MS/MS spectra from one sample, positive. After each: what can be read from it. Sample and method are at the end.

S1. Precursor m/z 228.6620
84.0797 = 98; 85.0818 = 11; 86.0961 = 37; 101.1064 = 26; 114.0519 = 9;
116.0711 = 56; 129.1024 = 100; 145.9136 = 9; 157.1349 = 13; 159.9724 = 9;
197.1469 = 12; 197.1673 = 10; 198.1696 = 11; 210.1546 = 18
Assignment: No confident formula. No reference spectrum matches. Eluted at 87 s.

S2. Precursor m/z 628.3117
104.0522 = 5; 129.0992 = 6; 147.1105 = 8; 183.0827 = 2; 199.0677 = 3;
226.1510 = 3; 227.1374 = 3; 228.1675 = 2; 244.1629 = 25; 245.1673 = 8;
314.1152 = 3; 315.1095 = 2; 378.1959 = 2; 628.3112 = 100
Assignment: Ion C27H46N7O8S+, likely [M+H]+ of C27H45N7O8S; structure open. Class: Polypeptides. This scan alone may not settle the call. Eluted at 87 s.
Annotated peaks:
  m/z 104.0522 C4H10NS+
  m/z 226.1510 C6H20N5O4+
  m/z 227.1374 C11H19N2O3+
  m/z 628.3112 precursor
Ranked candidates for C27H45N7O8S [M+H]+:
  CSCCC(NC(=O)C(C)NC(=O)C1CCC(=O)N1)C(=O)NC(C)C(=O)N1CCCC1C(=O)NC(CCCCN)C(=O)O (in silico) (18%)
  not listed (82%)

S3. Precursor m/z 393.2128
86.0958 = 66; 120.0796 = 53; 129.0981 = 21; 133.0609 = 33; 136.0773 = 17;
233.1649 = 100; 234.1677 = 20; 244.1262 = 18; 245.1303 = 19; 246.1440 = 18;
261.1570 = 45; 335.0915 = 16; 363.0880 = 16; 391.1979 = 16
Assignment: Ion formula probably C19H29N4O5+. Eluted at 81 s.
Annotated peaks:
  m/z 86.0958 C5H12N+
  m/z 120.0796 C8H10N+
  m/z 133.0609 C4H9N2O3+
  m/z 233.1649 C14H21N2O+
  m/z 244.1262 C10H18N3O4+
  m/z 246.1440 C10H20N3O4+
  m/z 261.1570 C15H21N2O2+
Ranked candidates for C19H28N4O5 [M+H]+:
  Phe-Ile-Asn, CCC(C)C(NC(=O)C(N)Cc1ccccc1)C(=O)NC(CC(N)=O)C(=O)O (14%)
  Leu-Phe-Asn, CC(C)CC(N)C(=O)NC(Cc1ccccc1)C(=O)NC(CC(N)=O)C(=O)O (13%)
  Phe-Leu-Asn, CC(C)CC(NC(=O)C(N)Cc1ccccc1)C(=O)NC(CC(N)=O)C(=O)O (7%)
  CCC(C)C(NC(=O)C(N)Cc1ccccc1)C(=O)NC(CC(=O)O)C(N)=O (in silico) (3%)
  not listed (63%)

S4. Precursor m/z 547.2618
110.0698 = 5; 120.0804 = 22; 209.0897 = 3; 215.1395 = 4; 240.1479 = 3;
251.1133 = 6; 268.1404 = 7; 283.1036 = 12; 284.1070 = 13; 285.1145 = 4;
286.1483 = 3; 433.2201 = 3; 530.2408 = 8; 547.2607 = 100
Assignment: Ion C24H35N8O7+, likely [M+H]+ of C24H34N8O7; structure open. Class: Polypeptides. This scan alone may not settle the call. Eluted at 82 s.
Annotated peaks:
  m/z 110.0698 C5H8N3+
  m/z 120.0804 C8H10N+
  m/z 215.1395 C13H17N3+•
  m/z 240.1479 C15H18N3+
  m/z 251.1133 C11H15N4O3+
  m/z 285.1145 C6H17N6O7+
  m/z 286.1483 C11H20N5O4+
  m/z 547.2607 precursor
Ranked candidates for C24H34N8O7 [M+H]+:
  N=C(N)NCCCC(NC(=O)C1CCC(=O)N1)C(=O)NC(Cc1ccccc1)C(=O)NC(CC(N)=O)C(=O)O (in silico) (14%)
  not listed (86%)

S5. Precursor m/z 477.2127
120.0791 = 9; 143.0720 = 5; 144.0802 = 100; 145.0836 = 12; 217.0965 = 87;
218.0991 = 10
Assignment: Ion formula probably C26H29N4O5+. Eluted at 83 s.
Annotated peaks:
  m/z 120.0791 C8H10N+
  m/z 144.0802 C10H10N+
  m/z 217.0965 C12H13N2O2+

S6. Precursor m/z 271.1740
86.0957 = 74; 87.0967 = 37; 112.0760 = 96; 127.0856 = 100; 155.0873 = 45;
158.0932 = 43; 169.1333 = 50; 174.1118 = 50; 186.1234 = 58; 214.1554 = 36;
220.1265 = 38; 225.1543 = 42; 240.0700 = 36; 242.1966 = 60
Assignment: By mass alone: 86.0957 C5H12N+. Possible markers: 86.0957 (leucine or isoleucine immonium). No confident formula. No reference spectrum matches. Eluted at 81 s.

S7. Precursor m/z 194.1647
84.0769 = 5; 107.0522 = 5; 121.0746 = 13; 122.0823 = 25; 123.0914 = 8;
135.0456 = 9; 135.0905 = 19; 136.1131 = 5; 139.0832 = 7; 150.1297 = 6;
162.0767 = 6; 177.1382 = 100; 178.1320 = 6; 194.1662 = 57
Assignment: Precursor loses NH3 to 177.1382, C3H9N to 135.0905. Tentative formulas, best first: C11H20N3+ (score 0.91, explains 47%). Top candidate: [M+H]+ of C11H19N3. If C11H20N3+: peaks explained: 178.1320 C10H16N3+, 177.1382 C11H17N2+, 135.0905 C8H11N2+, 123.0914 C7H11N2+, 121.0746 C7H9N2+. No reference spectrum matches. Eluted at 81 s.

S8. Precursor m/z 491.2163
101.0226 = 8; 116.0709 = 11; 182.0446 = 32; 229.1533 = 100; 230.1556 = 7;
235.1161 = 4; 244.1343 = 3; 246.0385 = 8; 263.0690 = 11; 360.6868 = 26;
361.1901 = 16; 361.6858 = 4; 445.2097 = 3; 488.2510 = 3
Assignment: Ion C20H35N4O8S+, likely [M+H]+ of C20H34N4O8S; structure open. Eluted at 81 s.
Annotated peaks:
  m/z 101.0226 C4H5O3+
  m/z 116.0709 C5H10NO2+
  m/z 182.0446 C8H8NO4+
  m/z 229.1533 C11H21N2O3+
  m/z 361.1901 C15H29N4O4S+

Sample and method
Study organism: Homo sapiens
Acquired on: maXis
Material: culture supernatant
Strain: Propionibacterium acnes HL027PA2
Method: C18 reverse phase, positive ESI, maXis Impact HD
Medium: tryptic soy broth
Setting: anaerobic
Extract: SPE, 100% methanol elution
Project: HMP cultures full set
Tags: bacteria, cultures, gut
